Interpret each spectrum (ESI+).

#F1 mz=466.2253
466.2263 100% "C19H33N5NaO7+ (precursor)", 338.1673 52%, 421.2040 39% "C18H30N4NaO6+ loss of CH3NO", 173.1291 24%, 197.1273 21%, 173.0885 17%, 241.1181 14%, 199.0721 14%, 266.1166 14%, 244.1275 14%, 205.0642 13%, 169.0550 13%, 379.1941 12%, 230.1068 12%
Result: C19H33N5NaO7+; most likely C19H33N5O7 as [M+Na]+. No structure assigned. A better scan would help confirm this. Estimated probability 0.71. Eluted at 2.2 min.

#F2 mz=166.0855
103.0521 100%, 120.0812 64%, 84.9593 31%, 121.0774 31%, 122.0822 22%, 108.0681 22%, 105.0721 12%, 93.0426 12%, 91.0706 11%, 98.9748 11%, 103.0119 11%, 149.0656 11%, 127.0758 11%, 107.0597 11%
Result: C9H12NO2+; most likely C9H11NO2 as [M+H]+. No structure assigned. Some main peaks are unassigned, so the spectrum may be mixed. Eluted at 2.3 min.

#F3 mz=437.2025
207.1126 100% "C11H15N2O2+", 157.0963 86% "C7H13N2O2+", 120.0802 84% "C8H10N+", 323.1319 82% "C14H19N4O5+", 185.0916 53% "C8H13N2O3+", 167.0795 51%, 110.0711 51% "C5H8N3+", 235.1064 36%, 253.1215 32% "C17H17O2+", 156.0789 23%, 226.0818 21% "C9H12N3O4+", 129.1016 19% "C6H13N2O+", 197.1263 18%, 175.1304 18%
Result: Tentative composition C20H29N4O7+. Another ion of the same compound would help confirm this. Estimated probability 0.63. Eluted at 2.0 min.

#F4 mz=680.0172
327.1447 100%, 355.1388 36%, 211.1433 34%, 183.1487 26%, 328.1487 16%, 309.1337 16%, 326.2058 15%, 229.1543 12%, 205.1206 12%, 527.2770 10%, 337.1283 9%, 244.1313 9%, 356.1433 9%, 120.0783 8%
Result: No confident formula. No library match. Eluted at 4.7 min.

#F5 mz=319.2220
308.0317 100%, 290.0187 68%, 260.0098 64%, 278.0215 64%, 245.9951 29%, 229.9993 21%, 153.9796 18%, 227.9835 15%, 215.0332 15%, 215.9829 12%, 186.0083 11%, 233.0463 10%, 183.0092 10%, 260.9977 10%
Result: Tentative composition C18H32NaO3+. Another ion of the same compound would help confirm this. Some main peaks are unassigned, so the spectrum may be mixed. Eluted at 7.1 min.

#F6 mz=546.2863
233.1264 100%, 183.1475 57%, 261.1208 39%, 286.1736 37%, 211.1419 34%, 136.0736 31%, 376.1830 19%, 279.1315 16%, 143.1159 15%, 234.1295 15%, 227.1010 13%, 235.1402 13% "C8H19N4O4+", 116.0691 13%, 200.1379 12% "C9H18N3O2+"
Result: C27H40N5O7+; most likely C27H39N5O7 as [M+H]+. No structure assigned. Likely class: Polypeptides. Estimated probability 0.85. Eluted at 3.1 min.

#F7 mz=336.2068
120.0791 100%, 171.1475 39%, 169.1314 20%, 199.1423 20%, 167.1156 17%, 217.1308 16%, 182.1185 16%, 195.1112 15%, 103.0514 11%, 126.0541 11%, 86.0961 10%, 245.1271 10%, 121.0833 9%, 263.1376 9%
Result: Small ions: 86.0961 C5H12N+. No confident formula. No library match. Eluted at 4.1 min.

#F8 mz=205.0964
120.0802 100% "C8H10N+ loss of C3H3NO2", 132.0792 49% "C9H10N+ loss of C2H3NO2", 146.0588 43% "C9H8NO+ loss of C2H5NO", 115.0544 42% "C9H7+ loss of C2H6N2O2", 118.0647 39% "C8H8N+ loss of C3H5NO2", 130.0648 38% "C9H8N+ loss of C2H5NO2", 91.0528 34% "C7H7+", 144.0808 32% "C10H10N+ loss of CH3NO2", 155.0636 25%, 86.0949 24%, 105.0688 23% "C8H9+", 143.0733 23%, 160.0750 22% "C10H10NO+ loss of CH3NO", 103.0548 21% "C8H7+"
Result: [M+H]+ of C11H12N2O2; probably Tryptophan, NC(Cc1c[nH]c2ccccc12)C(=O)O or a near isomer. Estimated probability 0.80. Eluted at 2.1 min.
Chance of each structure for C11H12N2O2 [M+H]+: Tryptophan, NC(Cc1c[nH]c2ccccc12)C(=O)O: 0.45; 3-[(1S)-1-amino-2-phenylethyl]-2H-1,2-oxazol-5-one, NC(Cc1ccccc1)c1cc(=O)o[nH]1: 0.04; other: 0.51

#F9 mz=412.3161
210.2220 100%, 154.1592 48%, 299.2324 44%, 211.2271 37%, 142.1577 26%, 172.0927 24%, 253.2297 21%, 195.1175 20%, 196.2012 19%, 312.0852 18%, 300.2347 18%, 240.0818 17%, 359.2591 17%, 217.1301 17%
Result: Small ions: 154.1592 C10H20N+, 142.1577 C9H20N+. Tentative formulas, best first: C22H42N3O4+, score 0.12. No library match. Eluted at 5.4 min.

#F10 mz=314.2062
155.1173 100% "C8H15N2O+", 201.1216 57% "C9H17N2O3+", 169.1326 39% "C9H17N2O+", 86.0955 37% "C5H12N+", 112.1108 36% "C7H14N+", 186.1228 29% "C8H16N3O2+", 129.1014 27% "C6H13N2O+", 120.0798 25% "C8H10N+", 157.1317 24%, 98.0950 24% "C6H12N+", 155.0820 24% "C7H11N2O2+", 141.1016 21% "C7H13N2O+", 84.0427 20% "C4H6NO+", 84.0805 16% "C5H10N+"
Result: The ion is C15H28N3O4+. A better scan would help confirm this. Estimated probability 0.97. Eluted at 3.1 min.

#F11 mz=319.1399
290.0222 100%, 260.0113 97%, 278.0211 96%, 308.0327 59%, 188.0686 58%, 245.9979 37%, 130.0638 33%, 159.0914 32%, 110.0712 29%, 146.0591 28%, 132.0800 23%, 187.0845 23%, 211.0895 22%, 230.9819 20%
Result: Tentative composition C15H19N4O4+. Some main peaks are unassigned, so the spectrum may be mixed. Eluted at 2.4 min.

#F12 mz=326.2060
229.1554 100% "C11H21N2O3+ loss of C5H7NO", 110.0698 27% "C5H8N3+", 98.0612 21% "C5H8NO+", 230.1566 17%, 183.1480 16% "C10H19N2O+", 102.0563 14% "C4H8NO2+", 156.0775 13% "C6H10N3O2+", 326.2037 10%, 120.0812 9% "C8H10N+", 152.1050 9% "C4H14N3O3+", 109.9919 9%, 84.0424 9%, 213.1230 9% "C10H17N2O3+", 224.1306 9%
Result: Tentative composition C16H28N3O4+. Estimated probability 0.57. Eluted at 2.4 min.

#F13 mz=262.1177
188.0699 100% "C11H10NO2+ loss of C2H6N2O", 146.0600 77% "C9H8NO+", 120.0815 35% "C8H10N+", 118.0656 33% "C8H8N+", 144.0803 30% "C10H10N+", 132.0796 28% "C9H10N+", 159.0915 26% "C10H11N2+", 244.1660 23%, 143.0721 22% "C7H11O3+", 129.1008 20%, 125.0698 20% "C6H9N2O+", 110.0709 18% "C5H8N3+", 157.1340 18%, 130.0855 17% "C6H12NO2+"
Result: [M+H]+ of C13H15N3O3; a weak lead is Glycyl-tryptophan, NCC(=O)NC(Cc1c[nH]c2ccccc12)C(=O)O or something close to it. Likely class: Carboxylic acids and derivatives. Estimated probability 0.66. Eluted at 2.3 min.
Chance of each structure for C13H15N3O3 [M+H]+: Glycyl-tryptophan, NCC(=O)NC(Cc1c[nH]c2ccccc12)C(=O)O: 0.66; other: 0.34

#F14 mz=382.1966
207.1483 100% "C12H19N2O+", 164.1063 35% "C10H14NO+", 108.0798 16% "C7H10N+", 208.1528 15%, 136.0757 15% "C8H10NO+", 235.1438 12% "C13H19N2O2+", 120.0797 12% "C8H10N+", 189.0861 11% "C7H13N2O4+", 165.1105 10%, 108.0983 9%, 129.0694 8% "C10H9+", 166.0864 7% "C9H12NO2+", 339.1535 7% "C16H23N2O6+ loss of C2H5N", 192.1000 7%
Result: Tentative composition C18H28N3O6+. Estimated probability 0.69. Eluted at 2.1 min.

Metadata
Source given for the study: environmental samples
Instrument: maXis
Preparation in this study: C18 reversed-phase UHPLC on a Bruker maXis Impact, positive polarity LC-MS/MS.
Setting: cave
Material: bacterial isolate
Data set: Cave Bacteria Metabolic Profiling
Keywords: Cave Bacteria
Accession: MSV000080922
